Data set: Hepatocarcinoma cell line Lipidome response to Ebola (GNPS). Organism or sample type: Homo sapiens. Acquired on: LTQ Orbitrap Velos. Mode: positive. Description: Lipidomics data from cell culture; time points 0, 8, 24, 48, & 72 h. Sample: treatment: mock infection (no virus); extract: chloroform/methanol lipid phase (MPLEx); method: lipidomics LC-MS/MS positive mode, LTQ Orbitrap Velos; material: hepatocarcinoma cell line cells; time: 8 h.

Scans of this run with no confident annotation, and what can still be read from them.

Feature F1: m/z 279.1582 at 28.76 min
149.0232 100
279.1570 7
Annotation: C16H23O4+; most likely C16H22O4 as [M+H]+. No structure assigned. Class: Benzene and substituted derivatives. A better scan would help confirm this.
Ranked candidates for C16H22O4 [M+H]+: Dibutyl phthalate, CCCCOC(=O)c1ccccc1C(=O)OCCCC: 0.27 | Diisobutyl phthalate, CC(C)COC(=O)c1ccccc1C(=O)OCC(C)C: 0.07 | Octyl hydrogen phthalate, CCCCCCCCOC(=O)c1ccccc1C(=O)O: 0.06 | 2-Methyl butyl propyl phthalate, CCCOC(=O)c1ccccc1C(=O)OCC(C)CC: 0.03 | other: 0.57
Peak assignments: 149.0232 C8H5O3+ | 279.1570 C16H23O4+ (precursor)

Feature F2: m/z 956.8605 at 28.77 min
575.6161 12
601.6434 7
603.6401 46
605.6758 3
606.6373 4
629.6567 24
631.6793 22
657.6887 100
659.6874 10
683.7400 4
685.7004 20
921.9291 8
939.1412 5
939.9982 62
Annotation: C61H114NO6+; most likely C61H110O6 as [M+NH4]+. No structure assigned.

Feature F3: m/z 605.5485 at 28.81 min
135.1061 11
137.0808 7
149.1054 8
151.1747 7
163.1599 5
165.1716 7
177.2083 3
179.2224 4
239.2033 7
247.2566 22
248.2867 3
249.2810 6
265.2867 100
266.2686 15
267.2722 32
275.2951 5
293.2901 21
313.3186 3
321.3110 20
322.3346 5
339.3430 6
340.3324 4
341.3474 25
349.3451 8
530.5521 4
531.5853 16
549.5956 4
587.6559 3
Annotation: Tentative composition C39H73O4+. A better scan would help confirm this.

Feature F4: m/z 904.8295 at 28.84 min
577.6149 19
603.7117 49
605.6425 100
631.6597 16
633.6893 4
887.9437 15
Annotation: Tentative composition C57H110NO6+.

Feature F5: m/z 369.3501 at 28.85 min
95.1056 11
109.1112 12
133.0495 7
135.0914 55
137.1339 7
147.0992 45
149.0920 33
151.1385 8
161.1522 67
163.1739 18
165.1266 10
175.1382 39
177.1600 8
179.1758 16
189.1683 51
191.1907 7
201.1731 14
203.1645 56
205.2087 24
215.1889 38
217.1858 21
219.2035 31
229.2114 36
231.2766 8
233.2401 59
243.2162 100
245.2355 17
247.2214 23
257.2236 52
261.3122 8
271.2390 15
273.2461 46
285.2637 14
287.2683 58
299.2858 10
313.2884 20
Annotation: Tentative composition C27H45+. A better scan would help confirm this. Some main peaks are unassigned, so the spectrum may be mixed.

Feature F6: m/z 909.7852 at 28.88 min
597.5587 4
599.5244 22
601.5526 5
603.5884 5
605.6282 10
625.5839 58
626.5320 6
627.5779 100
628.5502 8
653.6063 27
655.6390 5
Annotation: The ion is C57H106NaO6+. A better scan would help confirm this.

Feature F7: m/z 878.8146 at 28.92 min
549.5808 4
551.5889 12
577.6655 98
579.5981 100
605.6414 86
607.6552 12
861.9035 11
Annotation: The ion is C55H108NO6+. A better scan would help confirm this.

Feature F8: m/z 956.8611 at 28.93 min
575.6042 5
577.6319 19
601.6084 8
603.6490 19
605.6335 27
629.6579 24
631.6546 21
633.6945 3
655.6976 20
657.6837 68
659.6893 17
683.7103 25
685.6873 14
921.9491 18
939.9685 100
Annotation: Tentative composition C61H114NO6+. A better scan would help confirm this.
